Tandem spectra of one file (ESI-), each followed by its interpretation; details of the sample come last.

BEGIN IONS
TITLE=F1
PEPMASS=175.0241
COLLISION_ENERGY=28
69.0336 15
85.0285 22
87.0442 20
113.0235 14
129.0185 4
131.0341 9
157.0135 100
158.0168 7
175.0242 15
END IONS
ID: Ion formula probably C6H7O6-. The call may need more than this one scan. Estimated probability 0.81.
Annotated peaks: m/z 69.0336 C4H5O- loss of C2H2O5; m/z 85.0285 C4H5O2- loss of C2H2O4; m/z 87.0442 C4H7O2- loss of C2O4; m/z 113.0235 C5H5O3- loss of CH2O3; m/z 129.0185 C5H5O4- loss of CH2O2; m/z 131.0341 C5H7O4- loss of CO2; m/z 157.0135 C6H5O5- loss of H2O; m/z 175.0242 C6H7O6- precursor
Ranked candidates for C6H8O6 [M-H]-: 2-acetyloxybutanedioic acid, CC(=O)OC(CC(=O)O)C(=O)O, p=0.06; Ascorbic acid, O=C1OC(C(O)CO)C(O)=C1O, p=0.04; none of these, p=0.90

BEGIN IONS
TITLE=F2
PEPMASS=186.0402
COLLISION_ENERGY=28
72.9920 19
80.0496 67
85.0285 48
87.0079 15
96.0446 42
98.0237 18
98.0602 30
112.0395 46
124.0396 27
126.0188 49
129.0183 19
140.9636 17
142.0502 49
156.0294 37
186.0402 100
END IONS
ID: Mass differences fit CH2O to 156.0294, CO2 to 142.0502, C2H4O2 to 126.0188, C2H2O3 to 112.0395.

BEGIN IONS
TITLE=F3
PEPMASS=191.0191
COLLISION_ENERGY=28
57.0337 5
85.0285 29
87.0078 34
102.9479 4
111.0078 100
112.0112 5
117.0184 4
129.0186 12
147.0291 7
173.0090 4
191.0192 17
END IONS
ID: Ion formula probably C6H7O7-. The call may need more than this one scan. Estimated probability 0.78.
Annotated peaks: m/z 57.0337 C3H5O- loss of C3H2O6; m/z 85.0285 C4H5O2- loss of C2H2O5; m/z 87.0078 C3H3O3- loss of C3H4O4; m/z 111.0078 C5H3O3- loss of CH4O4; m/z 117.0184 C4H5O4- loss of C2H2O3; m/z 129.0186 C5H5O4- loss of CH2O3; m/z 147.0291 C5H7O5- loss of CO2; m/z 191.0192 C6H7O7- precursor
Ranked candidates for C6H8O7 [M-H]-: Citric acid, O=C(O)CC(O)(CC(=O)O)C(=O)O, p=0.29; galactaro-1,5-lactone, O=C1OC(C(=O)O)C(O)C(O)C1O, p=0.09; 5-dehydro-4-deoxy-glucaric acid, O=C(O)C(=O)CC(O)C(O)C(=O)O, p=0.04; Glucaro-1,4-lactone, O=C1OC(C(O)C(=O)O)C(O)C1O, p=0.04; O=CC(O)C(O)(CC(=O)O)C(=O)O (in silico), p=0.04; none of these, p=0.50

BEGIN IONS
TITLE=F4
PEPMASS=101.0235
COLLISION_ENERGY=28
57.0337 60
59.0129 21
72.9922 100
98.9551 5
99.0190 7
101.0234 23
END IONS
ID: Mass differences fit C2H4 to 72.9922, C2H2O to 59.0129, CO2 to 57.0337.

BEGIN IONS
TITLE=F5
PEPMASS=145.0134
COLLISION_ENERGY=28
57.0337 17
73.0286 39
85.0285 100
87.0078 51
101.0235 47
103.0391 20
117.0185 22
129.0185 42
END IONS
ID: Ion formula probably C5H5O5-. Estimated probability 0.72.
Annotated peaks: m/z 57.0337 C3H5O- loss of C2O4; m/z 73.0286 C3H5O2- loss of C2O3; m/z 87.0078 C3H3O3- loss of C2H2O2; m/z 101.0235 C4H5O3- loss of CO2; m/z 117.0185 C4H5O4- loss of CO
Ranked candidates for C5H6O5 [M-H]-: 4-hydroxy-2,5-dioxopentanoic acid, O=CC(O)CC(=O)C(=O)O, p=0.07; trioxocane-4,8-dione, O=C1CCCC(=O)OOO1, p=0.04; none of these, p=0.89

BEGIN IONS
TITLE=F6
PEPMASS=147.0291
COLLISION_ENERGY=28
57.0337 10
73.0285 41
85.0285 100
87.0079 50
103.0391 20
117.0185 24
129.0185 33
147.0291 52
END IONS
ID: Ion formula probably C5H7O5-. The call may need more than this one scan. Estimated probability 0.74.
Annotated peaks: m/z 57.0337 C3H5O- loss of C2H2O4; m/z 73.0285 C3H5O2- loss of C2H2O3; m/z 85.0285 C4H5O2- loss of CH2O3; m/z 87.0079 C3H3O3- loss of C2H4O2; m/z 103.0391 C4H7O3- loss of CO2; m/z 117.0185 C4H5O4- loss of CH2O; m/z 129.0185 C5H5O4- loss of H2O; m/z 147.0291 C5H7O5- precursor

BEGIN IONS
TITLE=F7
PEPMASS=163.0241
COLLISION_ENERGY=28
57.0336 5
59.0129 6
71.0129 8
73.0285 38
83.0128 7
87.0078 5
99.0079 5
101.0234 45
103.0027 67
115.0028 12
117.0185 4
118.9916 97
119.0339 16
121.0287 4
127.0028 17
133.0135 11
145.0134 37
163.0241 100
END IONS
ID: Mass differences fit H2O to 145.0134, 2 H2O to 127.0028, CO2 to 119.0339, C2H4O2 to 103.0027.

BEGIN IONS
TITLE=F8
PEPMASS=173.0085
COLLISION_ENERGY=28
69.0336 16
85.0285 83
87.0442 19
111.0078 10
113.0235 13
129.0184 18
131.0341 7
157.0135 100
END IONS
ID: The ion is C6H5O6-. Estimated probability 0.97.
Annotated peaks: m/z 85.0285 C4H5O2- loss of C2O4; m/z 111.0078 C5H3O3- loss of CH2O3; m/z 129.0184 C5H5O4- loss of CO2

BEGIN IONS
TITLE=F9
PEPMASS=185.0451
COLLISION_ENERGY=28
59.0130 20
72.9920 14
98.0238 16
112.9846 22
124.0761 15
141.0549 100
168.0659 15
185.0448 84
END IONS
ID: Likely formula C8H10O5 ([M-H]-, ion C8H9O5-). Estimated probability 0.80.
Annotated peaks: m/z 59.0130 C2H3O2- loss of C6H6O3; m/z 141.0549 C7H9O3- loss of CO2; m/z 185.0448 C8H9O5- precursor

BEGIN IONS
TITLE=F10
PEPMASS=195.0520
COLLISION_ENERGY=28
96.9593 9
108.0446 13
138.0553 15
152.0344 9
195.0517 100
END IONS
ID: Likely formula C7H8N4O3 ([M-H]-, ion C7H7N4O3-). Estimated probability 0.80.
Annotated peaks: m/z 108.0446 C6H6NO- loss of CHN3O2; m/z 138.0553 C5H6N4O-•; m/z 195.0517 C7H7N4O3- precursor

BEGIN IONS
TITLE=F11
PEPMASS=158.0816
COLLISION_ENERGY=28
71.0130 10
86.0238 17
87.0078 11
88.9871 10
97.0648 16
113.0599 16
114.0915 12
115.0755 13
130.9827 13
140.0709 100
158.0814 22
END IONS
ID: Candidate ion formulas, none certain: C7H12NO3- (0% of fragment height). Top candidate: [M-H]- of C7H13NO3. Assuming C7H12NO3-: fragment formulas: 140.0709 C7H10NO2-, 115.0755 C6H11O2-, 114.0915 C6H12NO-, 113.0599 C6H9O2-, 97.0648 C6H9O-, 87.0078 C3H3O3-, 86.0238 C3H4NO2-, 71.0130 C3H3O2-. Mass differences fit H2O to 140.0709, HNCO to 115.0755, CO2 to 114.0915, CH3NO to 113.0599.

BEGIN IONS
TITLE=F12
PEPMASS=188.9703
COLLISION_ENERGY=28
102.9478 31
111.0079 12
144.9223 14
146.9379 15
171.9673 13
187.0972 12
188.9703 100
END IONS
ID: Reads as inorganic or metal-containing ion. Estimated probability 0.65.

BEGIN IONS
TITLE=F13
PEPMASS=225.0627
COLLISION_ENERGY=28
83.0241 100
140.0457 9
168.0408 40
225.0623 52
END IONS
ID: Likely formula C7H8N4O2 ([M+HCOO]-, ion C8H9N4O4-). Another ion of the same compound would help confirm this. Estimated probability 0.79.
Annotated peaks: m/z 83.0241 C3H3N2O- loss of C5H6N2O3; m/z 140.0457 C5H6N3O2- loss of C3H3NO2; m/z 168.0408 C6H6N3O3- loss of C2H3NO; m/z 225.0623 C8H9N4O4- precursor

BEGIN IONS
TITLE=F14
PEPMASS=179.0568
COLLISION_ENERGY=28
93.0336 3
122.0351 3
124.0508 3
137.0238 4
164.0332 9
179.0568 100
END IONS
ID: Likely formula C7H8N4O2 ([M-H]-, ion C7H7N4O2-). Estimated probability 0.86.
Annotated peaks: m/z 122.0351 C5H4N3O- loss of C2H3NO; m/z 124.0508 C5H6N3O- loss of C2HNO; m/z 137.0238 C5H3N3O2-•; m/z 164.0332 C6H4N4O2-•; m/z 179.0568 C7H7N4O2- precursor
Ranked candidates for C7H8N4O2 [M-H]-: Theophylline, Cn1c(=O)c2[nH]cnc2n(C)c1=O, p=0.33; none of these, p=0.67

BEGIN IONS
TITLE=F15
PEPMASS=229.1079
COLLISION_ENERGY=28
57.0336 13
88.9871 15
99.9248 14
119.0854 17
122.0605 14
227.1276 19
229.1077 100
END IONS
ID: Ion formula probably C11H17O5-.

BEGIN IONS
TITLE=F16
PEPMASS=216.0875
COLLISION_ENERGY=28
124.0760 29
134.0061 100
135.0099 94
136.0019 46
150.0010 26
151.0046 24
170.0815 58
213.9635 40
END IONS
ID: Ion formula probably C9H14NO5-.

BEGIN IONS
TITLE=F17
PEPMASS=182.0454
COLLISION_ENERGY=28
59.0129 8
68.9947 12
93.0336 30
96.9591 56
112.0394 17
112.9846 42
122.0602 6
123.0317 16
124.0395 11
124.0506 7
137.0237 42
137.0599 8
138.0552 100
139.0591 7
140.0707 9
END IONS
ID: Mass differences fit CO2 to 138.0552, CH3NO to 137.0237.

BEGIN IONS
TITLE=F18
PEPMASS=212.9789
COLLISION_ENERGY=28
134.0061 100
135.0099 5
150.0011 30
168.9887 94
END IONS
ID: Ion formula probably C4F7O2-. Some main peaks are unassigned, so the spectrum may be mixed.

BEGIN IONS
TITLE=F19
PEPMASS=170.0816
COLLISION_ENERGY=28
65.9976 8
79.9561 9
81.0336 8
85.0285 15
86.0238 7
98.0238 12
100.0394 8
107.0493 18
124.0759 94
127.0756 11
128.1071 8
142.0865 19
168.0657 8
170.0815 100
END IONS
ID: Mass differences fit CO to 142.0865, HNCO to 127.0756, CH2O2 to 124.0759.

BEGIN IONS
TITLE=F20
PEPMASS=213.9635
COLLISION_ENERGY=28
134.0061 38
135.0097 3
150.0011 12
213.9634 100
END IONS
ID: [M-H]- of C7H5NO3S2; best candidate, uncertain: 2-Benzothiazolesulfonic acid, O=S(=O)(O)c1nc2ccccc2s1. Estimated probability 0.64.
Annotated peaks: m/z 134.0061 C7H4NS- loss of SO3; m/z 150.0011 C7H4NOS- loss of O2S; m/z 213.9634 C7H4NO3S2- precursor
Ranked candidates for C7H5NO3S2 [M-H]-: 2-Benzothiazolesulfonic acid, O=S(=O)(O)c1nc2ccccc2s1, p=0.64; none of these, p=0.36

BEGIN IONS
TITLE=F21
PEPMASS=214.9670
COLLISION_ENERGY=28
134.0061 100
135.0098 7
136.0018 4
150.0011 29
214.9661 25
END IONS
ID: [M-H]- of C7H5NO3S2; best candidate, uncertain: 2-Benzothiazolesulfonic acid, O=S(=O)(O)c1nc2ccccc2s1. The selected precursor is its M+1 isotope peak. Estimated probability 0.54.

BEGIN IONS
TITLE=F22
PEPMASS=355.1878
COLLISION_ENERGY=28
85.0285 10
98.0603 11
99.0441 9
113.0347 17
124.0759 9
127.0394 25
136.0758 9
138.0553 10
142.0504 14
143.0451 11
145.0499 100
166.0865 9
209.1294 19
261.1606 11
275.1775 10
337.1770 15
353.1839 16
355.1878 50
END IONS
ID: Mass differences fit H2O to 337.1770, C6H10O4 to 209.1294. Fragments with one fitting formula: 142.0504 C6H8NO3-.

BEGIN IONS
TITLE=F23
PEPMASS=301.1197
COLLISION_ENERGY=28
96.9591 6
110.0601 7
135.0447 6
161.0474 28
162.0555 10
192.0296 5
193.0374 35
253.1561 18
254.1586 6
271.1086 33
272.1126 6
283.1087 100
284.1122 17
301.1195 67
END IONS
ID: Candidate ion formulas, none certain: C16H17N2O4- (56% of fragment height). Top candidate: [M-H]- of C16H18N2O4. Assuming C16H17N2O4-: assigned ions: 283.1087 C16H15N2O3-, 271.1086 C15H15N2O3-, 192.0296 C9H6NO4-, 162.0555 C9H8NO2-, 135.0447 C8H7O2-, 110.0601 C6H8NO-. Mass differences fit H2O to 283.1087, CH2O to 271.1086.

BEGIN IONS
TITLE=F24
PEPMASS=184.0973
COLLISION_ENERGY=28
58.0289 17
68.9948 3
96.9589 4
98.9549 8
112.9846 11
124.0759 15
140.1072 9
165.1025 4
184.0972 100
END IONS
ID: Mass differences fit CO2 to 140.1072, C2H4O2 to 124.0759.

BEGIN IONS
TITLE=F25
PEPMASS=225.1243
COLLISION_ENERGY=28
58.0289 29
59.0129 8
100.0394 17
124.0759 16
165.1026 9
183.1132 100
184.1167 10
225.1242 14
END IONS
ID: Likely formula C11H18N2O3 ([M-H]-, ion C11H17N2O3-). Estimated probability 0.90.
Annotated peaks: m/z 58.0289 C2H4NO- loss of C9H13NO2; m/z 59.0129 C2H3O2- loss of C9H14N2O; m/z 100.0394 C4H6NO2- loss of C7H11NO; m/z 124.0759 C7H10NO- loss of C4H7NO2; m/z 165.1026 C9H13N2O- loss of C2H4O2; m/z 183.1132 C9H15N2O2- loss of C2H2O; m/z 225.1242 C11H17N2O3- precursor
